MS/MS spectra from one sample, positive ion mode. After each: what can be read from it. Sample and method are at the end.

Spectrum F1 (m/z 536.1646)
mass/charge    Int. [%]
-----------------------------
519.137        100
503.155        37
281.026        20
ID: Reads as siloxane background ion. A better scan would help confirm this. Eluted at 9.9 min.

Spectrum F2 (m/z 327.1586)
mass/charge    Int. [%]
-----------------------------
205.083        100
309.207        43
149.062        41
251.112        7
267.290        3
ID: Composition C20H23O4+; not identified further. A better scan would help confirm this. Some main peaks are unassigned, so the spectrum may be mixed. Eluted at 10.2 min.

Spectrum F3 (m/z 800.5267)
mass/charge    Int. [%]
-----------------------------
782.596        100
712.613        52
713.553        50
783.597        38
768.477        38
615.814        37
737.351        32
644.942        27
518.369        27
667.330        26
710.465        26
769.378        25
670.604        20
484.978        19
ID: Tentative composition C42H70N7O8+. Another ion of the same compound would help confirm this. Some main peaks are unassigned, so the spectrum may be mixed. Eluted at 11.0 min.

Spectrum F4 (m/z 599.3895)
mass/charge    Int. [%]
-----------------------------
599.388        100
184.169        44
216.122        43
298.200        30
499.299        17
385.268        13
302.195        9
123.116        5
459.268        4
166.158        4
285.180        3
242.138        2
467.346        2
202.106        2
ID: Low-mass fragments fit 166.158 C11H20N+, 123.116 C9H15+. Eluted at 10.4 min.

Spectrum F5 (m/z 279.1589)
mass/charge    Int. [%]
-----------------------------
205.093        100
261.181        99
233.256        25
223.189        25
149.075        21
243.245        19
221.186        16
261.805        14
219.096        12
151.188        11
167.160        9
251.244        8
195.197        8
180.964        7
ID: Composition C16H23O4+; not identified further. A better scan would help confirm this. Some main peaks are unassigned, so the spectrum may be mixed. Eluted at 10.4 min.

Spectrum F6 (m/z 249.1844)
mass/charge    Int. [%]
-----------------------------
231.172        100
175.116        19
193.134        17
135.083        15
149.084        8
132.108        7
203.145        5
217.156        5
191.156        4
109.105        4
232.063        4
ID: Tentative composition C16H25O2+. A better scan would help confirm this. Eluted at 9.6 min.

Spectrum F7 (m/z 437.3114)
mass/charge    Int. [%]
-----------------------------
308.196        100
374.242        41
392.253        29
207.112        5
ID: Neutral losses: C2H7N to 392.253. Tentative formulas, best first: C23H41N4O4+ (score 0.35, explains 100%). Eluted at 10.9 min.

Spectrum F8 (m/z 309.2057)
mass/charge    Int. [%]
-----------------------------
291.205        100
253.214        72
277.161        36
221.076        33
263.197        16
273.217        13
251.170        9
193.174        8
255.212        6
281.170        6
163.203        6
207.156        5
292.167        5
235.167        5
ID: Composition C18H29O4+; not identified further. A better scan would help confirm this. Some main peaks are unassigned, so the spectrum may be mixed. Eluted at 10.6 min.

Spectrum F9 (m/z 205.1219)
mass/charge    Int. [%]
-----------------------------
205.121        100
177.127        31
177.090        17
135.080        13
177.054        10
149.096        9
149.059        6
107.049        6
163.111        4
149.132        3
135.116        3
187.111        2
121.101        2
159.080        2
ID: C13H17O2+; most likely C13H16O2 as [M+H]+. No structure assigned. Eluted at 10.2 min.
Peak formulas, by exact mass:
- 205.121 = C13H17O2+ (precursor)
- 187.111 = C13H15O+ (loss of H2O)
- 177.127 = C12H17O+ (loss of CO)
- 177.090 = C11H13O2+ (loss of C2H4)
- 163.111 = C11H15O+ (loss of C2H2O)
- 159.080 = C11H11O+ (loss of C2H6O)
- 149.132 = C11H17+ (loss of C2O2)
- 149.096 = C10H13O+ (loss of C3H4O)
- 149.059 = C9H9O2+ (loss of C4H8)
- 135.116 = C10H15+ (loss of C3H2O2)
- 135.080 = C9H11O+ (loss of C4H6O)
- 121.101 = C9H13+ (loss of C4H4O2)
- 107.049 = C7H7O+ (loss of C6H10O)

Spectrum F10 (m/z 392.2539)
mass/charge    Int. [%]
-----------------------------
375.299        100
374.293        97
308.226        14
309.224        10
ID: Composition C21H34N3O4+; not identified further. A better scan would help confirm this. Some main peaks are unassigned, so the spectrum may be mixed. Eluted at 11.1 min.

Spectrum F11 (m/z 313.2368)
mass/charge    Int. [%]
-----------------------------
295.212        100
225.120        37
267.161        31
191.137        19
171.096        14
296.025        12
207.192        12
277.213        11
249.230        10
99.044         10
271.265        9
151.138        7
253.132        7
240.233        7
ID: Tentative composition C18H33O4+. A better scan would help confirm this. Some main peaks are unassigned, so the spectrum may be mixed. Eluted at 9.5 min.

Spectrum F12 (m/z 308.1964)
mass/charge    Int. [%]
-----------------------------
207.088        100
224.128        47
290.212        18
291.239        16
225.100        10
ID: Composition C16H26N3O3+; not identified further. A better scan would help confirm this. Eluted at 10.9 min.
Peak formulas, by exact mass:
- 224.128 = C12H18NO3+ (loss of C4H8N2)
- 207.088 = C11H13NO3+•

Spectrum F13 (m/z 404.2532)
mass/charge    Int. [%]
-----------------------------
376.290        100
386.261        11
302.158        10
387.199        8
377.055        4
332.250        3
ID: Tentative composition C22H34N3O4+. A better scan would help confirm this. Some main peaks are unassigned, so the spectrum may be mixed. Eluted at 10.8 min.

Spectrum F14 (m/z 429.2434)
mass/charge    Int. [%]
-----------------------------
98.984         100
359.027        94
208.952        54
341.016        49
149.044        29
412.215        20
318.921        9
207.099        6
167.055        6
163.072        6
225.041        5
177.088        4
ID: Reads as siloxane background ion. Eluted at 9.7 min.

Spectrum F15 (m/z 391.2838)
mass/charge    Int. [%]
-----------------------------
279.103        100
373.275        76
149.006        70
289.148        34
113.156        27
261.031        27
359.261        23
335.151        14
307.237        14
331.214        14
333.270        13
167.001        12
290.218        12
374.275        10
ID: Tentative composition C24H39O4+. Some main peaks are unassigned, so the spectrum may be mixed. Eluted at 10.5 min.

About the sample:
Organism: Homo sapiens
Acquired on: LTQ Orbitrap Velos
Sample metadata: method: lipidomics LC-MS/MS, HSST3 column, positive mode; time: 0 h; material: primary lung fibroblasts; treatment: mock infection (control)
Title: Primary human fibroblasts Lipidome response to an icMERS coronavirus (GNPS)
